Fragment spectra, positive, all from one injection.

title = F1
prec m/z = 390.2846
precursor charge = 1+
[43.054,100] = C3H7+
[55.054,55] = C4H7+
[60.043,29] = C2H6NO+
[67.037,29]
[67.054,82] = C5H7+
[69.070,32] = C5H9+
[70.066,31] = C4H8N+
[74.024,31] = C2H4NO2+
[79.054,62] = C6H7+
[80.049,38] = C5H6N+
[81.070,57] = C6H9+
[93.069,28] = C7H9+
[95.085,60] = C7H11+
[96.081,37] = C6H10N+
[104.033,25] = C3H6NO3+
[105.069,61] = C8H9+
[109.103,44]
[119.086,27] = C9H11+
$$$$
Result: Tentative composition C20H40NO6+. (p = 0.55). RT 6.2 min.

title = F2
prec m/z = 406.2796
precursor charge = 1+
[43.053,76] = C3H7+
[60.045,75]
[67.054,38] = C5H7+
[74.023,100]
[77.038,31] = C6H5+
[79.054,58] = C6H7+
[91.055,45] = C7H7+
[93.071,34] = C7H9+
[95.086,50] = C7H11+
[97.026,28]
[104.035,53]
[105.069,42] = C8H9+
[107.048,51]
[133.101,34] = C10H13+
[137.095,31] = C9H13O+
[153.070,27] = C12H9+
[261.220,30] = C18H29O+
[310.867,31]
$$$$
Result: Tentative composition C20H40NO7+. (p = 0.80). RT 6.2 min.

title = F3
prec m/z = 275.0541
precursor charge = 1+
[55.018,29] = C3H3O+
[74.060,33]
[79.054,30] = C6H7+
[127.054,64] = C10H7+
[129.070,33] = C10H9+
[145.028,63] = C9H5O2+
[145.065,66] = C10H9O+
[155.049,60] = C11H7O+
[173.025,76]
[175.039,37] = C10H7O3+
[192.041,100] = C10H8O4+•
[199.038,36] = C12H7O3+ loss of C2H4O3
[201.052,47]
[211.037,42]
[219.029,29] = C11H7O5+ loss of C3H4O
[229.051,30]
[231.026,38]
[245.057,35]
$$$$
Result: Tentatively Parasperone A, O=c1cc(CO)oc2cc3cc(O)cc(O)c3c(O)c12 (C14H10O6, [M+H]+). (p = 0.51). RT 6.3 min.
Chance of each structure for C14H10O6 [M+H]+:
- Parasperone A, O=c1cc(CO)oc2cc3cc(O)cc(O)c3c(O)c12: 0.51
- none of these: 0.49

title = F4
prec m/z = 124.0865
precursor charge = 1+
[42.033,64] = C2H4N+ loss of C4H6N2
[42.068,2]
[47.959,5]
[56.962,6]
[66.033,3] = C4H4N+ loss of C2H6N2
[67.935,4]
[80.049,7] = C5H6N+ loss of CH4N2
[83.061,44]
[84.010,4]
[84.029,2]
[96.997,5]
[107.060,15] = C6H7N2+ loss of NH3
[124.087,100] = C6H10N3+ precursor
$$$$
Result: Ion formula C6H10N3+; adduct and structure open. Likely class: Organonitrogen compounds. A better scan would help confirm this. (p = 0.97). RT 6.3 min.

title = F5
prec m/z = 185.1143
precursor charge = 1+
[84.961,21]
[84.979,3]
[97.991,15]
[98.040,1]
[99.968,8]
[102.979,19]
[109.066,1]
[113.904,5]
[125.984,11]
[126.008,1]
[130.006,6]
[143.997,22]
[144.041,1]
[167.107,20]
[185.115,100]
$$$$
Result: Likely inorganic or metal-containing ion. A better scan would help confirm this. (p = 0.78). RT 6.4 min.

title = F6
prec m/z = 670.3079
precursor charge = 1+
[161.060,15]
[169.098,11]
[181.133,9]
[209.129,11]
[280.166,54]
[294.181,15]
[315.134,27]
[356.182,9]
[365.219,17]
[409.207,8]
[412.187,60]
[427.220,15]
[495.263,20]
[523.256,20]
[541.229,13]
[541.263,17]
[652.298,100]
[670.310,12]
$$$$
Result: Precursor loses H2O to 652.298, C5H7NO3 to 541.263. Formula candidates: C36H43F3N3O6+ 0.68; C36H45N3NaO8+ 0.27. Top candidate: [M+H]+ of C36H42F3N3O6. If C36H43F3N3O6+: assigned ions: 652.298 C36H41F3N3O5+, 365.219 C21H28F3N2+, 181.133 C10H17N2O+. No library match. RT 6.4 min.

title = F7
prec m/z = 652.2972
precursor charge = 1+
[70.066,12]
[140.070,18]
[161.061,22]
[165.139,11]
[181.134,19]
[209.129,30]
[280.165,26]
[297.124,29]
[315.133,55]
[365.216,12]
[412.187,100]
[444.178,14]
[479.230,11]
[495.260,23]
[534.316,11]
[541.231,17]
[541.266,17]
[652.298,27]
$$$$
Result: Low-mass fragments fit 70.066 C4H8N+. No confident formula. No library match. RT 6.5 min.

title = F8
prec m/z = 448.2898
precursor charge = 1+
[60.044,55]
[71.086,27] = C5H11+
[74.024,84]
[81.070,21] = C6H9+
[83.086,24] = C6H11+
[104.034,89]
[113.096,27] = C7H13O+
[135.117,35] = C10H15+
[147.116,19] = C11H15+
[243.211,27] = C18H27+
[279.234,39]
[288.230,19] = C19H30NO+
[306.243,25] = C19H32NO2+
[317.211,41] = C20H29O3+
[324.255,24]
[352.247,32] = C20H34NO4+ loss of C2H8O4
[370.258,55] = C20H36NO5+ loss of C2H6O3
[388.271,100]
$$$$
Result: Tentative composition C22H42NO8+. A better scan would help confirm this. (p = 0.81). RT 6.5 min.

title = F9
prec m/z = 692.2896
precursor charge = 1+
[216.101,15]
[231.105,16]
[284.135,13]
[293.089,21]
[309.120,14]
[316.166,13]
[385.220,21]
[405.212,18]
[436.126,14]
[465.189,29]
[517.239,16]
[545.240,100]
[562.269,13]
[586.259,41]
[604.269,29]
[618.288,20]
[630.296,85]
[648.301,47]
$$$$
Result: Precursor loses CO2 to 648.301, C2H2O3 to 618.288. No confident formula. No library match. RT 6.5 min.

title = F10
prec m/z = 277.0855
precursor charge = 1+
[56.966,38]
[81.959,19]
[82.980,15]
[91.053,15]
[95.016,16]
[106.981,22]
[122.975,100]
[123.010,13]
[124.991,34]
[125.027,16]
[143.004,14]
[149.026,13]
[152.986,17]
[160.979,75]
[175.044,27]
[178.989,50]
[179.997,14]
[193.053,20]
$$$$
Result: Probably not a sample metabolite as such: calcium adduct ion, CaC12H17N2O3+. (p = 0.87). RT 6.6 min.

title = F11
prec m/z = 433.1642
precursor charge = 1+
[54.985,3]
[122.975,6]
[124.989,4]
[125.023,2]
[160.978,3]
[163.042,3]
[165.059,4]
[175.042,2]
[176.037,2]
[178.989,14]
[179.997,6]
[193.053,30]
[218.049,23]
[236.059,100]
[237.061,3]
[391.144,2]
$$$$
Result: No confident formula. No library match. RT 6.6 min.

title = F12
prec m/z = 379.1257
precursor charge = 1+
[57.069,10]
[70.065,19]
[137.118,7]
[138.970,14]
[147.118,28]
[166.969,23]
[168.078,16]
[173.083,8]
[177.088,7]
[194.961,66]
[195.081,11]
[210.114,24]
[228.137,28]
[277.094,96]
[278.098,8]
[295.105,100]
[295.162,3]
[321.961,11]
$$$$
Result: Low-mass fragments fit 70.065 C4H8N+, 57.069 C4H9+. Commonly read as 70.065 (proline immonium), though other structures fit. No confident formula. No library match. RT 6.8 min.

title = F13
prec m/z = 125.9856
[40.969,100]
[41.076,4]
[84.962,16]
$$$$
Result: Likely inorganic or metal-containing ion. A better scan would help confirm this. (p = 0.78). RT 6.8 min.

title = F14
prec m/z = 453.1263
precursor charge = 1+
[83.048,4] = C5H7O+
[180.063,8] = C7H11NNaO3+
[184.073,8] = C10H11NNaO+
[207.065,5] = C11H11O4+
[249.109,11]
[276.097,4]
[291.111,57]
[292.119,100] = C18H16N2O2+•
[293.124,22]
[294.100,5]
[309.121,34]
[309.156,5]
[371.128,3]
[391.123,8]
[392.132,12]
[393.133,4]
[408.123,4]
[409.135,8] = C20H22N2NaO6+ loss of CO2
$$$$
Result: Tentative composition C21H22N2NaO8+. Another ion of the same compound would help confirm this. (p = 0.67). RT 6.8 min.

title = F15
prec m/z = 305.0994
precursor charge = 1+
[55.016,100] = CH4NaO+
[55.052,5]
[127.022,18]
[129.071,20]
[132.091,51]
[132.123,4]
[160.088,48] = C11H12O+•
[160.102,9]
[197.947,12]
[211.026,27]
[260.887,18]
[260.939,6]
[282.118,5]
$$$$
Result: Ion C14H18NaO6+, likely [M+Na]+ of C14H18O6; structure open. Another ion of the same compound would help confirm this. (p = 0.77). RT 6.9 min.

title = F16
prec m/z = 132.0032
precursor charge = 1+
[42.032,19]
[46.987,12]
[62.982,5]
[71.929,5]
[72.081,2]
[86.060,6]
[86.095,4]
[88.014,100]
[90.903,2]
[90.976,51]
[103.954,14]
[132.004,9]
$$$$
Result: Likely inorganic or metal-containing ion. A better scan would help confirm this. (p = 0.78). RT 7.0 min.

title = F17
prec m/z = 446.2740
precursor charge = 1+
[74.024,33] = C2H4NO2+
[80.048,11]
[81.070,16] = C6H9+
[83.048,16]
[85.101,18] = C6H13+
[91.054,11] = C7H7+
[104.033,51] = C3H6NO3+
[127.111,11] = C8H15O+
[135.116,18] = C10H15+
[147.116,17] = C11H15+
[150.055,16] = C8H8NO2+
[165.163,18] = C12H21+
[196.135,16]
[202.119,25]
[234.114,12]
[306.242,23] = C19H32NO2+
[315.195,57] = C20H27O3+
[386.252,100] = C20H36NO6+ loss of C2H4O2
$$$$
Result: Tentative composition C22H40NO8+. (p = 0.56). RT 7.2 min.

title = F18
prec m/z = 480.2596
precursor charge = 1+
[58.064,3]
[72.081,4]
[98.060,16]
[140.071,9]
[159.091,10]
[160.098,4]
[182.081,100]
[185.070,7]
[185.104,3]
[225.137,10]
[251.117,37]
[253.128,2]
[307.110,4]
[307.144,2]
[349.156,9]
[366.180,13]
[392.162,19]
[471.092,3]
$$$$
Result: Low-mass fragments fit 159.091 C10H11N2+, 140.071 C7H10NO2+, 98.060 C5H8NO+. Formula candidates: C26H34N5O4+ 0.12. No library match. RT 7.3 min.

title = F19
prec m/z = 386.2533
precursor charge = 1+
[41.038,10] = C3H5+
[43.054,100] = C3H7+
[46.028,7] = CH4NO+
[55.054,6] = C4H7+
[57.069,21] = C4H9+
[58.028,13] = C2H4NO+
[60.044,18] = C2H6NO+
[72.044,6] = C3H6NO+
[74.024,22] = C2H4NO2+
[79.054,15] = C6H7+
[81.070,17] = C6H9+
[91.054,12] = C7H7+
[93.071,12] = C7H9+
[95.085,9] = C7H11+
[105.069,11] = C8H9+
[107.048,8]
[107.084,6]
[131.085,25] = C10H11+
$$$$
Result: Tentative composition C20H36NO6+. (p = 0.59). RT 7.3 min.

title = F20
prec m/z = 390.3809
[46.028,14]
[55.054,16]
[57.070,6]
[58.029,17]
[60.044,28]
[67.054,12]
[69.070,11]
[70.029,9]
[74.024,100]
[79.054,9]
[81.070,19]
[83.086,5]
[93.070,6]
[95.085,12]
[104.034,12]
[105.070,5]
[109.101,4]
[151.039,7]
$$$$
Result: Low-mass fragments fit 105.070 C8H9+, 104.034 C3H6NO3+, 95.085 C7H11+, 93.070 C7H9+, 83.086 C6H11+, 81.070 C6H9+, 79.054 C6H7+, 74.024 C2H4NO2+, 70.029 C3H4NO+, 69.070 C5H9+, 67.054 C5H7+, 60.044 C2H6NO+, 58.029 C2H4NO+, 57.070 C4H9+, 55.054 C4H7+. No confident formula. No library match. RT 7.4 min.

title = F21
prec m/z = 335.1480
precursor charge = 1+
[109.065,2]
[167.067,2]
[181.050,11] = C9H9O4+
[237.086,1]
[303.122,1]
[317.138,56] = C18H21O5+ loss of H2O
[318.144,2]
[335.148,100] = C18H23O6+ precursor
$$$$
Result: Ion C18H23O6+, likely [M+H]+ of C18H22O6; structure open. A better scan would help confirm this. (p = 0.91). RT 7.4 min.
Chance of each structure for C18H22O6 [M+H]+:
- 7-(5,7-dimethoxy-4-oxochromen-2-yl)heptanoic acid, COc1cc(OC)c2c(=O)cc(CCCCCCC(=O)O)oc2c1: 0.35
- Penithochromone D, COC(=O)CCCCCCc1cc(=O)c2c(OC)cc(O)cc2o1: 0.06
- none of these: 0.59

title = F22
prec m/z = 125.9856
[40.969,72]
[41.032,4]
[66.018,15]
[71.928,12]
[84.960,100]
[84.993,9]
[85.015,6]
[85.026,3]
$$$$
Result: Likely inorganic or metal-containing ion. (p = 0.80). RT 7.6 min.

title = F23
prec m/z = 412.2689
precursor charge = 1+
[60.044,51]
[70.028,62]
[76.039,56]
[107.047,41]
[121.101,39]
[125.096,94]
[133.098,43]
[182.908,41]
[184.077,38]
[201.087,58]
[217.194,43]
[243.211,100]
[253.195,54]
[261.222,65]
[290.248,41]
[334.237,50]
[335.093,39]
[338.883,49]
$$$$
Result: Formula candidates: C22H38NO6+ 0.65. If C22H38NO6+: peaks explained: 334.237 C20H32NO3+, 290.248 C19H32NO+, 261.222 C18H29O+, 253.195 C19H25+, 243.211 C18H27+, 217.194 C16H25+, 125.096 C8H13O+, 121.101 C9H13+. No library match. RT 7.7 min.

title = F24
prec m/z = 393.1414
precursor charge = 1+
[43.018,12] = C2H3O+
[59.060,10] = C2H7N2+
[122.977,4]
[129.022,6]
[139.035,9] = C2H7N2O5+
[156.080,19] = C11H10N+
[158.062,7]
[178.904,6]
[189.136,5]
[191.038,5]
[216.970,7]
[269.125,4] = C14H18N2NaO2+
[288.051,2]
[291.110,100] = C16H16N2NaO2+
[291.994,3]
[309.121,55] = C16H18N2NaO3+ loss of C4H4O2
[325.784,6]
[380.103,5]
$$$$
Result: Tentative composition C20H22N2NaO5+. (p = 0.54). RT 7.8 min.
Chance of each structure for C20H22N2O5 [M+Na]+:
- Speradine D, CC(=O)CC(=O)N1C(=O)C2C(Cc3cccc4c3C2(O)C(=O)N4C)C1(C)C: 0.22
- none of these: 0.78

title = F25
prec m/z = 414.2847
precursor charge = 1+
[55.053,32] = C4H7+
[58.027,30]
[67.054,63] = C5H7+
[68.049,35] = C4H6N+
[69.069,33] = C5H9+
[74.024,100] = C2H4NO2+
[77.040,35]
[80.050,73] = C5H6N+
[81.070,28] = C6H9+
[85.028,28] = C4H5O2+
[94.064,31]
[95.086,69] = C7H11+
[106.064,49] = C7H8N+
[107.085,43] = C8H11+
[109.101,36] = C8H13+
[151.039,28] = C8H7O3+
[183.119,38]
[290.250,39]
$$$$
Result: Ion C22H40NO6+, likely [M+H]+ of C22H39NO6; structure open. (p = 0.74). RT 7.9 min.

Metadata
Source: Aspergillus section Flavi
MS platform: Agilent Quadrupole Time-of-Flight LC/MS
Preparation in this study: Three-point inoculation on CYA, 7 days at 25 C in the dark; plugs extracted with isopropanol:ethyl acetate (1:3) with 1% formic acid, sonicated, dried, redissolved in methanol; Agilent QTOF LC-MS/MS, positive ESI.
Time: 7 days
Extract: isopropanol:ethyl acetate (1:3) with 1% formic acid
Medium: Czapek yeast agar (CYA)
Material: agar culture plugs
Dataset: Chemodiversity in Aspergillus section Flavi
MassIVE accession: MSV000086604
